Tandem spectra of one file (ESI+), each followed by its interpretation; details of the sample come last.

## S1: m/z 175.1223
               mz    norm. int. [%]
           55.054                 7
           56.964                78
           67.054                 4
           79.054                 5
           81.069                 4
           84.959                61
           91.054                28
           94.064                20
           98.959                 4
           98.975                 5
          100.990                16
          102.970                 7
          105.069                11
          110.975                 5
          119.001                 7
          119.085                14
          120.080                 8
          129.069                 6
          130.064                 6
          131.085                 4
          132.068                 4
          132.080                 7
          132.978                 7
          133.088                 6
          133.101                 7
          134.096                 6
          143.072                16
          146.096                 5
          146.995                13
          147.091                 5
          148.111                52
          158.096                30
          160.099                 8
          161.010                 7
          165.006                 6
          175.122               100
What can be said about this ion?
C11H15N2+; most likely C11H14N2 as [M+H]+. No structure assigned. (p = 0.74). Retention 6.2 min.
Peaks: 175.122: precursor | 158.096: C11H12N+ | 148.111: C10H14N+ | 147.091: C9H11N2+ | 146.096: C10H12N+ | 143.072: C10H9N+• | 134.096: C9H12N+ | 133.101: C10H13+ | 132.080: C9H10N+ | 131.085: C10H11+ | 130.064: C9H8N+ | 129.069: C10H9+ | 120.080: C8H10N+ | 119.085: C9H11+ | 105.069: C8H9+ | 94.064: C6H8N+ | 91.054: C7H7+ | 81.069: C6H9+ | 79.054: C6H7+ | 67.054: C5H7+ | 55.054: C4H7+

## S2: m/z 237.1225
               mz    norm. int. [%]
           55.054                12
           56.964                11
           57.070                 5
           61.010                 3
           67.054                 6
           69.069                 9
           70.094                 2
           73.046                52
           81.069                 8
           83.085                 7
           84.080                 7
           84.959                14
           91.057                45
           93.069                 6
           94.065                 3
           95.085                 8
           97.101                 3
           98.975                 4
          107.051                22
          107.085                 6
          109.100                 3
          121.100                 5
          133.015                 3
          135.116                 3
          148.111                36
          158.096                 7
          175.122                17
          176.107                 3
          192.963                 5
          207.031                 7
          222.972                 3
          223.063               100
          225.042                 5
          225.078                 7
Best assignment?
Best ion formula, uncertain: C12H17N2O3+. The call may need more than this one scan. Much of the strong signal is not assigned to this ion. Retention 6.2 min.

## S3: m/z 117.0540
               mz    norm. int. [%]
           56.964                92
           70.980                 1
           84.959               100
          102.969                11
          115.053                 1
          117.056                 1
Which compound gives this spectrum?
Best ion formula, uncertain: C5H9O3+. The call may need more than this one scan. Much of the strong signal is not assigned to this ion. Retention 6.2 min.

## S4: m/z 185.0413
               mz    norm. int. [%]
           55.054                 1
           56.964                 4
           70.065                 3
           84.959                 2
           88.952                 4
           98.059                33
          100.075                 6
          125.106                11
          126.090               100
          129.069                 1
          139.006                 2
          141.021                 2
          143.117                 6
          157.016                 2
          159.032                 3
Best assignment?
Best ion formula, uncertain: C6H10NaO5+. The call may need more than this one scan. Much of the strong signal is not assigned to this ion. Retention 6.2 min.

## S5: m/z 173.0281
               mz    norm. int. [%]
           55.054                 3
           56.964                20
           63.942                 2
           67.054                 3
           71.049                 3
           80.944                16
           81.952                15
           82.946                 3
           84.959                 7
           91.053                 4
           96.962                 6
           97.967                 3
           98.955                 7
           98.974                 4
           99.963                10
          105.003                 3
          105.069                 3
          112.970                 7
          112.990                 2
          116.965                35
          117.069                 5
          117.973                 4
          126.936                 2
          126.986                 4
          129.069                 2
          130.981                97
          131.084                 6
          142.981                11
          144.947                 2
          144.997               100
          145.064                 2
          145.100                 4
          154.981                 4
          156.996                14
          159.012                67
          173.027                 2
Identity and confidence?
Reads as inorganic or metal-containing ion. A better scan would help confirm this. (p = 0.78). Retention 6.2 min.

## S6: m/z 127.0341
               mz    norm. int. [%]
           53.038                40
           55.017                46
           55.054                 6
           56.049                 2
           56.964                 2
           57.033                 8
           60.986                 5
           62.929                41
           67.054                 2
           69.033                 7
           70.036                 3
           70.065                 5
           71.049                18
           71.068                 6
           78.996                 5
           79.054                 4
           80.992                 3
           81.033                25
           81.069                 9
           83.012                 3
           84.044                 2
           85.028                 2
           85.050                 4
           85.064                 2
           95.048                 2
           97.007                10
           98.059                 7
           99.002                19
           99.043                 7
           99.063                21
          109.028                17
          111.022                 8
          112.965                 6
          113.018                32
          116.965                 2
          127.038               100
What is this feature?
Losses from the precursor: C2H4 to 99.002. Small ions: 71.049 C4H7O+. Retention 6.3 min.

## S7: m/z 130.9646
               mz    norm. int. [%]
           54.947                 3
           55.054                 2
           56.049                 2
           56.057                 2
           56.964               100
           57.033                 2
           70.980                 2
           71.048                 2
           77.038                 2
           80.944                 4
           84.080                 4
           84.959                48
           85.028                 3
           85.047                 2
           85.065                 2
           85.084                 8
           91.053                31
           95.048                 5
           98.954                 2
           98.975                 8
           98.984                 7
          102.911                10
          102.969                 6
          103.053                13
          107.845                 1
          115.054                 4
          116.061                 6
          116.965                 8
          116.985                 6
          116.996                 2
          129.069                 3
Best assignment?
Probably not a sample metabolite as such: calcium adduct ion, CaC2H3O4+. (p = 0.85). Retention 6.3 min.

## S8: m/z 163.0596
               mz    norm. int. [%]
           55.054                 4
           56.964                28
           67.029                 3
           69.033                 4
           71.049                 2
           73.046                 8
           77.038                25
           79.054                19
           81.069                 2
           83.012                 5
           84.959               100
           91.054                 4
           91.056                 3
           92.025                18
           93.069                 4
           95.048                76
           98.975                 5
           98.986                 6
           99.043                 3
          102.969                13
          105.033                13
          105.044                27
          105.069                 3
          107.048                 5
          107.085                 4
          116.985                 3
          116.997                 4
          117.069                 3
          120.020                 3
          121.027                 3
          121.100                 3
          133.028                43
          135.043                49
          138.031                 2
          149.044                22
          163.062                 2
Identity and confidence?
Best ion formula, uncertain: C6H11O5+. Much of the strong signal is not assigned to this ion. Retention 6.3 min.

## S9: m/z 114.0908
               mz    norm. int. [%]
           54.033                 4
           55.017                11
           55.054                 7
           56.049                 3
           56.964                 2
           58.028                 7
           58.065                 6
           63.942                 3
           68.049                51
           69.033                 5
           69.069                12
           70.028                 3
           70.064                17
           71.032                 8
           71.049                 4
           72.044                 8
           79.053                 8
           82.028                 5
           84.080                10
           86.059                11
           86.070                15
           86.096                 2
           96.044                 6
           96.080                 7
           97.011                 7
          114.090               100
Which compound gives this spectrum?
C6H12NO+; most likely C6H11NO as [M+H]+. No structure assigned. (p = 0.72). Retention 6.3 min.
Candidates for C6H11NO [M+H]+, with the chance of each: Caprolactam, OC1=NCCCCC1: 0.33 | 2-imino-4-methylpentanal, CC(C)CC(=N)C=O: 0.05 | 2-iminohexanal, CCCCC(=N)C=O: 0.05 | something else: 0.57
Peaks: 114.090: precursor | 96.080: C6H10N+ | 86.059: C4H8NO+ | 84.080: C5H10N+ | 79.053: C6H7+ | 72.044: C3H6NO+ | 71.049: C4H7O+ | 70.064: C4H8N+ | 70.028: C3H4NO+ | 69.069: C5H9+ | 69.033: C4H5O+ | 68.049: C4H6N+ | 58.065: C3H8N+ | 58.028: C2H4NO+ | 56.049: C3H6N+ | 55.054: C4H7+ | 55.017: C3H3O+ | 54.033: C3H4N+

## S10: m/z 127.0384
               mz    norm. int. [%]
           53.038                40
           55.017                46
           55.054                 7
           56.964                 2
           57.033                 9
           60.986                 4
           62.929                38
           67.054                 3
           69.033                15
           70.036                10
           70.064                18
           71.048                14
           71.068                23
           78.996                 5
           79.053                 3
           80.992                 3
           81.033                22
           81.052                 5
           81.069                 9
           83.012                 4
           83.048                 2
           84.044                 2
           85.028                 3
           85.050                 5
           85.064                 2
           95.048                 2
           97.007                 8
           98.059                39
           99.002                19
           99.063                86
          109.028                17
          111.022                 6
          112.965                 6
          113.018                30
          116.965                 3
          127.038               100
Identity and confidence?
Losses from the precursor: H2O to 109.028, CH2O2 to 81.033, C2H2O3 to 53.038. Small ions: 109.028 C6H5O2+, 81.033 C5H5O+, 71.048 C4H7O+, 69.033 C4H5O+, 57.033 C3H5O+, 55.054 C4H7+, 55.017 C3H3O+, 53.038 C4H5+. Retention 6.3 min.

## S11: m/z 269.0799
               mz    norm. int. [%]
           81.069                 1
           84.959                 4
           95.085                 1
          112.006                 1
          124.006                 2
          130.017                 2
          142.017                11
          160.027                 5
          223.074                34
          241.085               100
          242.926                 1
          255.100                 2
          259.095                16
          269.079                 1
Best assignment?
Best ion formula, uncertain: C16H13O4+. (p = 0.79). Retention 6.3 min.
Peaks: 269.079: precursor | 241.085: C15H13O3+ | 223.074: C15H11O2+

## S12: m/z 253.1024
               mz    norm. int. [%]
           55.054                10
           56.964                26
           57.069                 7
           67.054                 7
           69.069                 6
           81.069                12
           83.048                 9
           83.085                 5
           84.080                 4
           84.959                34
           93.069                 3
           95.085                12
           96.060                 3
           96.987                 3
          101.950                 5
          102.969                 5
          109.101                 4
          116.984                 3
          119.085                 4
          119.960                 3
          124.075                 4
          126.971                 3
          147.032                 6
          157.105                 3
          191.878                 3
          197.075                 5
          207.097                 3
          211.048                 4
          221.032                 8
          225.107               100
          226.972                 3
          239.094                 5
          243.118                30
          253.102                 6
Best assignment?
Best ion formula, uncertain: C11H18NaO5+. The call may need more than this one scan. (p = 0.55). Retention 6.3 min.
Peaks: 253.102: precursor | 225.107: C10H18NaO4+ | 95.085: C7H11+ | 83.085: C6H11+ | 83.048: C5H7O+ | 81.069: C6H9+ | 69.069: C5H9+ | 67.054: C5H7+ | 57.069: C4H9+ | 55.054: C4H7+

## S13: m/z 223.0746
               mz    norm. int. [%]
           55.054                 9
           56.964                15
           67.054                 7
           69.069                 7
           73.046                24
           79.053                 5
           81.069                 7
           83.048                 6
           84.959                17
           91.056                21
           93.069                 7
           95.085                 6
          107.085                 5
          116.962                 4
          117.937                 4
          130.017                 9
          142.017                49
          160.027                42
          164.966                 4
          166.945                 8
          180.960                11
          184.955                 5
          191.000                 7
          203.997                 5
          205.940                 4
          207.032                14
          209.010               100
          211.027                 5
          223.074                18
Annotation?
Small ions: 83.048 C5H7O+, 81.069 C6H9+, 69.069 C5H9+, 67.054 C5H7+, 55.054 C4H7+. Retention 6.3 min.

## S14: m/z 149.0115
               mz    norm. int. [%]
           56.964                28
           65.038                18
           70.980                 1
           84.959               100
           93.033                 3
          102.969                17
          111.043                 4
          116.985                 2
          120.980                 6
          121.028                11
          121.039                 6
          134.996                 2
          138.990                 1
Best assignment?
Losses from the precursor: C2H6O to 102.969. Retention 6.3 min.

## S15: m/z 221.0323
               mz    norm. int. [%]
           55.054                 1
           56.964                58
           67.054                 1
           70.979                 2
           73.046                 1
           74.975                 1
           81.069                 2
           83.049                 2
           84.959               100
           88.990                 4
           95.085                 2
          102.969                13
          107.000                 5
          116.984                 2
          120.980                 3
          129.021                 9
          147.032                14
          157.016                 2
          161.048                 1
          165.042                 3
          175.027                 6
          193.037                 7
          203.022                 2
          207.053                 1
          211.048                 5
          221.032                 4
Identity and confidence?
Probably not a sample metabolite as such: calcium adduct ion, CaC6H13O6+. (p = 0.94). Retention 6.3 min.

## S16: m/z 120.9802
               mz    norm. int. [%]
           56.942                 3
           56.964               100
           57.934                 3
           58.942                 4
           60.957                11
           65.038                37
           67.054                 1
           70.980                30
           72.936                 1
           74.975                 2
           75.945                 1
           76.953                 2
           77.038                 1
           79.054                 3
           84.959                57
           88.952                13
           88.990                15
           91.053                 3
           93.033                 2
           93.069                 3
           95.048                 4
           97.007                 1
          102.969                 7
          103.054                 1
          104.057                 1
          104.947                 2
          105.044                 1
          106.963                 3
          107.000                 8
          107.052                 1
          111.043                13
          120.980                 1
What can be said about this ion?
Probably not a sample metabolite as such: calcium adduct ion, CaCH5O4+. (p = 0.56). Retention 6.3 min.

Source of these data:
Source: Homo sapiens
Instrument: Orbitrap Fusion Lumos
This injection: extract: cold ethanol protein precipitation; method: C18 HSS T3, positive mode; material: plasma (NIST SRM 1950)
Study: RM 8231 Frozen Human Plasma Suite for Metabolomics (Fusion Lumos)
